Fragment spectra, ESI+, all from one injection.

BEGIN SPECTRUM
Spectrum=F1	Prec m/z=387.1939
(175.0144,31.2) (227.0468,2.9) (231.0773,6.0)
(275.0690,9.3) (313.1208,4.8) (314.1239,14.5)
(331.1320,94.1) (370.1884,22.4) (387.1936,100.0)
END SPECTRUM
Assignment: Best ion formula, uncertain: C21H27N2O5+. A better scan would help confirm this. RT = 0.7 min

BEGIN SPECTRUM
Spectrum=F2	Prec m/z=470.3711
(71.0867,1.4) (89.0606,3.8)[C4H9O2+] (102.1278,4.9)
(117.0912,0.9) (131.1087,0.9) (133.0854,3.0)[C6H13O3+]
(157.1537,2.3) (177.1133,2.6) (201.1822,4.0)
(215.1953,1.3) (221.1376,1.1) (245.2089,2.2)
(247.1244,1.0) (265.1656,1.3) (283.1811,2.2)
(289.2408,0.9) (307.2538,0.9) (313.1143,0.9)
(327.2007,4.0)[C14H31O8+] (399.3287,1.5) (435.3236,1.8)
(435.3459,1.0) (453.3401,28.1)[C23H49O8+ (NH3 lost)] (470.3691,100.0)[C23H52NO8+ precursor]
END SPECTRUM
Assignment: Best ion formula, uncertain: C23H52NO8+. Confidence 0.77. RT = 0.8 min.
Candidates for C23H48O8 [M+NH4]+, with the chance of each: 0.38 CCCCCCCCCOCCOCCOCCOCCOCCOCCOCCO | 0.62 not listed

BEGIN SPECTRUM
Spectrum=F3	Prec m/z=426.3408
(71.0857,2.6)[C5H11+] (89.0602,4.1)[C4H9O2+] (133.0842,3.5)
(157.1615,4.2) (177.1155,2.9) (239.1552,2.1)
(245.2097,3.8) (279.1752,2.5) (283.1709,5.2)
(391.2989,4.6) (409.3167,55.8)[C21H45O7+ (NH3 lost)] (426.3436,100.0)[C21H48NO7+ precursor]
END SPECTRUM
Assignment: Best ion formula, uncertain: C21H48NO7+. A better scan would help confirm this. Confidence 0.80. RT = 0.9 min.
Candidates for C21H44O7 [M+NH4]+, with the chance of each: 0.37 CCCCCCCCCOCCOCCOCCOCCOCCOCCO | 0.63 not listed

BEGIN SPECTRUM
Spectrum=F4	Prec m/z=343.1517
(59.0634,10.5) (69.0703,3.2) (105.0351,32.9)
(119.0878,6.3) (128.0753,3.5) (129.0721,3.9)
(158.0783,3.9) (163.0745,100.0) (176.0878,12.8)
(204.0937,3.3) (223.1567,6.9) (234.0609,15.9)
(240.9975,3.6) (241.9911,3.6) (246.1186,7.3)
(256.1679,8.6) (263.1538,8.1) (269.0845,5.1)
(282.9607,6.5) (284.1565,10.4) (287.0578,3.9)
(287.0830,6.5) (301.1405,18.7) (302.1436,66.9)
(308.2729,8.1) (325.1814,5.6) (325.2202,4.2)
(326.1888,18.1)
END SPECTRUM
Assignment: Best ion formula, uncertain: C18H24NaO5+. RT = 0.9 min

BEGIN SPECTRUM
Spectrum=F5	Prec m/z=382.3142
(71.0900,3.4) (88.1103,3.3) (89.0600,5.3)[C4H9O2+]
(133.0855,8.8)[C6H13O3+] (171.1766,4.0) (177.1113,4.1)[C8H17O4+]
(201.1814,6.4) (215.2081,5.1) (239.1482,20.5)[C10H23O6+]
(300.1628,4.0) (347.2137,4.3) (347.2726,3.6)
(365.2373,3.7) (365.2871,97.6)[C19H41O6+ (NH3 lost)] (365.3249,7.0)
(382.3175,100.0)[C19H44NO6+ precursor]
END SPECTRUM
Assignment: Best ion formula, uncertain: C19H44NO6+. A better scan would help confirm this. Confidence 0.73. RT = 0.9 min.
Candidates for C19H40O6 [M+NH4]+, with the chance of each: 0.06 CC(C)CCCCCCOCCOCCOCCOCCOCCO | 0.04 3,6,9,12,15-Pentaoxatetracosan-1-ol, CCCCCCCCCOCCOCCOCCOCCOCCO | 0.04 CCC(C)CCCCCOCCOCCOCCOCCOCCO | 0.86 not listed

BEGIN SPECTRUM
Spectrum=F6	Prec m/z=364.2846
(81.0691,2.6) (88.1129,73.8)[C5H14N+] (91.0536,3.8)[C7H7+]
(115.0779,2.4) (147.0830,2.7) (151.0967,10.8)
(155.0712,2.7) (159.1134,2.8) (197.1883,12.3)
(225.0871,5.5) (242.9668,3.4) (245.1342,3.4)
(295.1987,2.5) (302.2878,5.1) (304.0191,3.8)
(328.2940,5.3) (329.1948,5.3) (329.2701,8.0)[C22H35NO+•]
(347.2446,6.1) (347.2766,9.5) (364.2854,100.0)[C22H38NO3+ precursor]
END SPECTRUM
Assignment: Best ion formula, uncertain: C22H38NO3+. Confidence 0.74. RT = 1.0 min

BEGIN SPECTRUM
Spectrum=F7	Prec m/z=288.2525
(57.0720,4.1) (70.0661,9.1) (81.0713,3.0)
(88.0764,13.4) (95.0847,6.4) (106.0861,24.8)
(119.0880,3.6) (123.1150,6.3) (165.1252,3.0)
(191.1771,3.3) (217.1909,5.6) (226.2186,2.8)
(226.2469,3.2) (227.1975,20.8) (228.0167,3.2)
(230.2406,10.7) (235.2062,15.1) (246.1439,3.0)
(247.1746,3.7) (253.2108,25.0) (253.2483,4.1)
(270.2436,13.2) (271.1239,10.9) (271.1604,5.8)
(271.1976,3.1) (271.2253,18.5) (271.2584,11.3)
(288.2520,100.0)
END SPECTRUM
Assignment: Best ion formula, uncertain: C16H34NO3+. A better scan would help confirm this. RT = 1.0 min

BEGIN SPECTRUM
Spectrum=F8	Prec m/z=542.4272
(57.0741,0.7) (71.0867,1.6) (89.0610,1.7)
(113.1321,0.9)[C8H17+] (117.0915,0.8)[C6H13O2+] (131.1064,0.6)
(133.0842,0.9) (157.1577,3.7)[C10H21O+] (175.1340,1.2)
(177.1120,0.9)[C8H17O4+] (184.0742,1.3) (201.1858,3.2)[C12H25O2+]
(221.1376,1.5)[C10H21O5+] (245.2107,8.2)[C14H29O3+] (279.1867,0.9)
(327.2027,0.7) (333.2532,0.7) (337.0285,1.1)
(391.3100,5.9) (413.0576,1.5) (449.3387,1.1)
(469.1203,9.9) (525.1791,17.0) (525.4017,18.3)[C27H57O9+ (NH3 lost)]
(542.4292,100.0)[C27H60NO9+ precursor]
END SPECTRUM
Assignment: Likely formula C27H56O9 ([M+NH4]+, ion C27H60NO9+). Likely class: Organooxygen compounds. Confidence 0.84. RT = 1.0 min.
Candidates for C27H56O9 [M+NH4]+, with the chance of each: 0.17 CCCCCCCCOCCOCCOCCOCCOCCOCCOCCOCCOC(C)C | 0.83 not listed

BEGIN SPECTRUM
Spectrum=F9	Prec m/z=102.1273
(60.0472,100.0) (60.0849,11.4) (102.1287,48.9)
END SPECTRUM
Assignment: Best ion formula, uncertain: C6H16N+. RT = 1.1 min

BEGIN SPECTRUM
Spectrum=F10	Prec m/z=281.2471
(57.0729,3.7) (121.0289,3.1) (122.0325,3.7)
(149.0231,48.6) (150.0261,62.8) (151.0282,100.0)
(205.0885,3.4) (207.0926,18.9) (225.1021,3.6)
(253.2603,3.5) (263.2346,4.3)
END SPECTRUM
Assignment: Best ion formula, uncertain: C18H33O2+. The call may need more than this one scan. Some main peaks are unassigned, so the spectrum may be mixed. RT = 1.1 min

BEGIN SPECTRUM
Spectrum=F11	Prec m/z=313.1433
(60.0464,5.3) (91.0542,71.2)[C7H7+] (142.1581,45.5)
(149.0232,100.0)[C8H5O3+] (172.1691,73.6) (184.1665,3.2)
(205.0858,29.0)[C12H13O3+] (215.1419,3.8) (239.0689,4.6)[C15H11O3+ (C4H10O lost)]
(296.2600,3.2) (313.1431,46.9)[C19H21O4+ precursor]
END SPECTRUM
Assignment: Likely Benzyl butyl phthalate, CCCCOC(=O)c1ccccc1C(=O)OCc1ccccc1 or a close isomer (C19H20O4, [M+H]+). Confidence 0.77. RT = 1.1 min.
Candidates for C19H20O4 [M+H]+, with the chance of each: 0.45 Benzyl butyl phthalate, CCCCOC(=O)c1ccccc1C(=O)OCc1ccccc1 | 0.55 not listed

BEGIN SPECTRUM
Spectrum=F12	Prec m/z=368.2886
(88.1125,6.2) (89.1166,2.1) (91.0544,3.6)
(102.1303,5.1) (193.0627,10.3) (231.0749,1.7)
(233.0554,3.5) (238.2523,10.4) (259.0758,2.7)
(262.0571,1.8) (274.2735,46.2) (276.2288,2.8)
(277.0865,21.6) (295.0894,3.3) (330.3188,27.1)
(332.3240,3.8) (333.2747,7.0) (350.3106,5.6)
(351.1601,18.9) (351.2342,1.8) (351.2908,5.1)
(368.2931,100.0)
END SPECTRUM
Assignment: Low-mass fragments fit 91.0544 C7H7+, 88.1125 C5H14N+. No confident formula. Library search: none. RT = 1.1 min

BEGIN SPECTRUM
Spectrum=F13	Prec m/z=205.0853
(65.0404,3.9) (84.9948,11.8) (103.0100,6.5)
(121.0308,5.3) (144.9241,5.8) (145.0462,7.1)
(149.0220,100.0)[C8H5O3+ (C4H8 lost)] (161.1046,4.1) (170.0906,4.2)
(173.1248,4.2)
END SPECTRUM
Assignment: Best ion formula, uncertain: C12H13O3+. Confidence 0.70. RT = 1.1 min.
Candidates for C12H14O4 [M+H-H2O]+, with the chance of each: 0.06 Diethyl phthalate, CCOC(=O)c1ccccc1C(=O)OCC | 0.04 Monobutyl phthalate, CCCCOC(=O)c1ccccc1C(=O)O | 0.90 not listed

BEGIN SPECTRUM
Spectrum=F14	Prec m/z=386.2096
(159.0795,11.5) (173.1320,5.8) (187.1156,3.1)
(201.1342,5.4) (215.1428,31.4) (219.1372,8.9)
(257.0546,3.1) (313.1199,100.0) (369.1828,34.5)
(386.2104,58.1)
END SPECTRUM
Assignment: Neutral losses: NH3 to 369.1828. Low-mass fragments fit 173.1320 C13H17+. Candidate ion formulas, none certain: C21H28N3O4+ (82% of fragment height); C24H29NNaO2+ (81% of fragment height). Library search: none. RT = 1.1 min

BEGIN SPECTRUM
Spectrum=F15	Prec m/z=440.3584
(89.0598,5.7)[C4H9O2+] (133.0856,6.7)[C6H13O3+] (177.1126,5.2)[C8H17O4+]
(229.2136,2.6) (283.1746,16.8)[C12H27O7+] (423.3302,70.2)[C22H47O7+ (NH3 lost)]
(440.3582,100.0)[C22H50NO7+ precursor]
END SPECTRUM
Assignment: Tentatively CCCCCCCCCCOCCOCCOCCOCCOCCOCCO or a related isomer (C22H46O7, [M+NH4]+). Confidence 0.60. RT = 1.1 min.
Candidates for C22H46O7 [M+NH4]+, with the chance of each: 0.60 CCCCCCCCCCOCCOCCOCCOCCOCCOCCO | 0.05 CC(C)CCCCCCCOCCOCCOCCOCCOCCOCCO | 0.03 CCCCCC(CCC)COCCOCCOCCOCCOCCOCCO | 0.32 not listed

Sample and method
Organism: Homo sapiens
Time: 24 hours
Medium: delipidated serum DMEM
Strain: HuH-7_Lok
Genotype: LOC antisense knockdown
Material: cells
Treatment: BSA-oleic acid
Dose: 200 uM
Method: positive mode QTOF
Data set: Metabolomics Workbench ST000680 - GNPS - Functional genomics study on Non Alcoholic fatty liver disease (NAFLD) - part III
